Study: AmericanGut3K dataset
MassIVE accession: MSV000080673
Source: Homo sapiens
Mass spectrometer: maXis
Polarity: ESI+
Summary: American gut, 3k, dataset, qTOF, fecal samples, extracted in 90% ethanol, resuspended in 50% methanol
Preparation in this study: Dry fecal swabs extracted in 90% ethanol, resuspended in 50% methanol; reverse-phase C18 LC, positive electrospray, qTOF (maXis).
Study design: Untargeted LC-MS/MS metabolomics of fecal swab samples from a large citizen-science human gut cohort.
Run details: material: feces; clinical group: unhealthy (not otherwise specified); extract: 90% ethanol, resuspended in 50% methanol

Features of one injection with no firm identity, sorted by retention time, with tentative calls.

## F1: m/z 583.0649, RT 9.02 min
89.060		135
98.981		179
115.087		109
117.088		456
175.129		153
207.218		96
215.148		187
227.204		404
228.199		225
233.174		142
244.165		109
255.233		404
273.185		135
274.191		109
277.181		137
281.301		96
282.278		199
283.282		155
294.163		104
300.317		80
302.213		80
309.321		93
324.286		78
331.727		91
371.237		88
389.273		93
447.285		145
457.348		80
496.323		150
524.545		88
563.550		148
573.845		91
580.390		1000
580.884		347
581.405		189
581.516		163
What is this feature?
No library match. No confident formula. Low-mass fragments fit 115.087 C5H11N2O+, 89.060 C4H9O2+.

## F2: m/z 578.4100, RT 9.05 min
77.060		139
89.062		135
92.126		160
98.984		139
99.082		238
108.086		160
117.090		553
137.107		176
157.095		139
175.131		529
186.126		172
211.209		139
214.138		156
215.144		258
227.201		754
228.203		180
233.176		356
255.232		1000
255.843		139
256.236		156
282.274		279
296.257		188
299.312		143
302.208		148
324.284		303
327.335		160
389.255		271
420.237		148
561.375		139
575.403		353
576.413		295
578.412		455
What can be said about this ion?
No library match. No confident formula. Low-mass fragments fit 137.107 C8H13N2+, 77.060 C3H9O2+.

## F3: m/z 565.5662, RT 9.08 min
175.135		14
281.298		94
282.280		606 [C18H36NO+]
283.283		104
284.288		14
299.306		117 [C18H39N2O+]
300.311		27
309.325		100 [C20H41N2+]
310.311		619 [C20H40NO+]
311.313		135
327.340		142
328.338		31
565.568		1000 [C36H73N2O2+ precursor]
Identity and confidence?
Likely N-[2-(hexadecanoylamino)ethyl]octadecanamide, CCCCCCCCCCCCCCCCCC(=O)NCCNC(=O)CCCCCCCCCCCCCCC or a close isomer (C36H72N2O2, [M+H]+). This scan alone may not settle the call.
Chance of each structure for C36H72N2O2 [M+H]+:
  N-[2-(hexadecanoylamino)ethyl]octadecanamide, CCCCCCCCCCCCCCCCCC(=O)NCCNC(=O)CCCCCCCCCCCCCCC: 0.74
  not listed: 0.26

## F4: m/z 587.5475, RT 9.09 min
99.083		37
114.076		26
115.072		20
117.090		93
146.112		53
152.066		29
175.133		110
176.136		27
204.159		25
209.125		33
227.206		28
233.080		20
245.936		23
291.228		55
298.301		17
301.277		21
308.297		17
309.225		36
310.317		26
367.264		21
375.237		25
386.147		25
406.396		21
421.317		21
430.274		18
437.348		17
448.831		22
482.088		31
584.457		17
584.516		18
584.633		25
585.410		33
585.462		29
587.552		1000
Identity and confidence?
Composition C36H72N2NaO2+; not identified further. Another ion of the same compound would help confirm this.

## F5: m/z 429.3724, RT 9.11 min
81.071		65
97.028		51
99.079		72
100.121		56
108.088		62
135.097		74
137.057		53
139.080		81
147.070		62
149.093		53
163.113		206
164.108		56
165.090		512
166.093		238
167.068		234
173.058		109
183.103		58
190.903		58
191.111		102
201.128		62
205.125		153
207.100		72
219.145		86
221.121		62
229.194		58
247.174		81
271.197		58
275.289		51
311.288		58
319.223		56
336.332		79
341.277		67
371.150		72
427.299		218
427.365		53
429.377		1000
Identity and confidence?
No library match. No confident formula. Low-mass fragments fit 81.071 C6H9+.

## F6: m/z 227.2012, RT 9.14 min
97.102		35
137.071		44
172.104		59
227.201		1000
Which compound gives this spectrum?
Tentative composition C14H27O2+. This scan alone may not settle the call.

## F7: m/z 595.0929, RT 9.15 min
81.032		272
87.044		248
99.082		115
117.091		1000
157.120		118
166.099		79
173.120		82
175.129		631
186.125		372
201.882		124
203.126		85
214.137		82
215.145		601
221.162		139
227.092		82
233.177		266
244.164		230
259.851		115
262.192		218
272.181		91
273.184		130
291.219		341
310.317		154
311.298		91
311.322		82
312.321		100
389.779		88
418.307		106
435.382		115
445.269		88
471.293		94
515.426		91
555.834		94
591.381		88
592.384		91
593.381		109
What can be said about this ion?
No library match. No confident formula. Low-mass fragments fit 117.091 C6H13O2+, 87.044 C4H7O2+.

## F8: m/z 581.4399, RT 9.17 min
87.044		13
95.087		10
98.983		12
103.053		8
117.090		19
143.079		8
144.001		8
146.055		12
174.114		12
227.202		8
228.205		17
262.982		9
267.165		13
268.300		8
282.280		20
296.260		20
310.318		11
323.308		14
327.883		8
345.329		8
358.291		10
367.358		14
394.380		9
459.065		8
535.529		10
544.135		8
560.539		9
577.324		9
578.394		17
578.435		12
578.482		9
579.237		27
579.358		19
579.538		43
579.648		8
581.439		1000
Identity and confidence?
Tentative composition C32H62NaO7+. This scan alone may not settle the call.

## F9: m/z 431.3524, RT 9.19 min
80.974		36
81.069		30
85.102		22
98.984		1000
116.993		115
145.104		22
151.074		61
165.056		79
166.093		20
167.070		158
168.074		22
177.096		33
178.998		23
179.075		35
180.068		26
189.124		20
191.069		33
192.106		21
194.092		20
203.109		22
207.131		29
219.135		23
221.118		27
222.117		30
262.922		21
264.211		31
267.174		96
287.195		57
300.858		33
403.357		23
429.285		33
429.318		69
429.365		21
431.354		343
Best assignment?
Tentative composition C28H47O3+. This scan alone may not settle the call. Much of the strong signal is not assigned to this ion.

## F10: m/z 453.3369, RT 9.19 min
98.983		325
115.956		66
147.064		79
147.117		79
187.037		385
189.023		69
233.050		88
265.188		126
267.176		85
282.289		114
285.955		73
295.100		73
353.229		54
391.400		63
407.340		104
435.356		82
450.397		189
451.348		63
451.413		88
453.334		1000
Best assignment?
Composition C30H45O3+; not identified further. This scan alone may not settle the call. Much of the strong signal is not assigned to this ion.

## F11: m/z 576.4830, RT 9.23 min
85.101		21
101.064		25
103.062		30
109.100		22
123.115		26
133.085		20
137.108		36
171.137		126 [C10H19O2+]
172.138		41
173.045		24
199.169		76 [C12H23O2+]
200.203		26
227.201		1000 [C14H27O2+]
228.204		126
255.236		90
257.238		42
265.184		22
267.261		25
283.260		131
284.174		28
284.275		20
324.293		41
367.372		23
391.192		23
433.283		20
435.367		20
492.281		25
533.327		31
559.465		62
560.451		26
561.451		21
567.343		30
573.370		68
573.424		54
574.360		39
576.487		242 [C32H66NO7+ precursor]
What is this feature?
Tentative composition C32H66NO7+. This scan alone may not settle the call.

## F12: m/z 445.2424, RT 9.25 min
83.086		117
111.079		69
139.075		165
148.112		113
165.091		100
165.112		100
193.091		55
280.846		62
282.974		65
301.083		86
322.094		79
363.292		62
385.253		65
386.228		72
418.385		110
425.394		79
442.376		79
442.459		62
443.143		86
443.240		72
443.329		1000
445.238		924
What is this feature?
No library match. No confident formula. Low-mass fragments fit 148.112 C10H14N+, 83.086 C6H11+.

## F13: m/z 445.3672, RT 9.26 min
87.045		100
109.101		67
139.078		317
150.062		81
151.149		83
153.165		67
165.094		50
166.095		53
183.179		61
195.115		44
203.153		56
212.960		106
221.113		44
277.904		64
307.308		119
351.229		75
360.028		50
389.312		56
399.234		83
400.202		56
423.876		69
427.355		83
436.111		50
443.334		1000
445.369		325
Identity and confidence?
Tentative composition C29H49O3+. This scan alone may not settle the call. Much of the strong signal is not assigned to this ion.

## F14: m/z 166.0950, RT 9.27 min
84.045		104 [C4H6NO+ loss of C4H6N2]
92.050		41 [C6H6N+ loss of C2H6N2O]
98.074		34
124.087		534 [C6H10N3+ loss of C2H2O]
125.062		56
125.086		63
148.092		36
149.068		24
166.096		1000 [C8H12N3O+ precursor]
Annotation?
Likely formula C8H11N3O ([M+H]+, ion C8H12N3O+).
Chance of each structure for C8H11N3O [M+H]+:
  CC(=O)Nc1ccc(C)c(N)n1 (in silico): 0.08
  CC(=O)Nc1cc(C)cc(N)n1 (in silico): 0.04
  CC(=O)Nc1nc(N)ccc1C (in silico): 0.03
  not listed: 0.85

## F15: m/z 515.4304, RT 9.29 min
83.060		27
84.043		40
98.989		32
111.117		45 [C8H15+]
185.077		40
185.197		37
199.146		40
227.157		34
227.201		1000 [C14H27O2+]
227.244		35
228.203		128
229.203		34
229.883		26
255.196		43 [C15H27O3+]
255.235		26
256.239		30
283.267		27
355.195		26
426.310		30
467.963		27
469.308		62
480.922		35
512.391		26
512.507		40
513.004		31
513.499		37
513.526		40
What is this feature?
Likely formula C30H58O6 ([M+H]+, ion C30H59O6+). This scan alone may not settle the call.
Chance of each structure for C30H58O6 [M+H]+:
  2-[2-(2-dodecanoyloxyethoxy)ethoxy]ethyl dodecanoate, CCCCCCCCCCCC(=O)OCCOCCOCCOC(=O)CCCCCCCCCCC: 0.41
  not listed: 0.59

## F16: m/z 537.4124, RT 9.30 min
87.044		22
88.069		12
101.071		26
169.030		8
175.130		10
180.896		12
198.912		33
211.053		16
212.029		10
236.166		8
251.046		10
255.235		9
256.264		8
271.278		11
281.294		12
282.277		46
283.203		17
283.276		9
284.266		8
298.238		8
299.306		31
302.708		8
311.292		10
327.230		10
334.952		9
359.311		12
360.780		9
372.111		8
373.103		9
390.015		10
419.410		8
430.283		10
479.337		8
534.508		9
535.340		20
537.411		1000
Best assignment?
Tentative composition C30H58NaO6+. Another ion of the same compound would help confirm this.
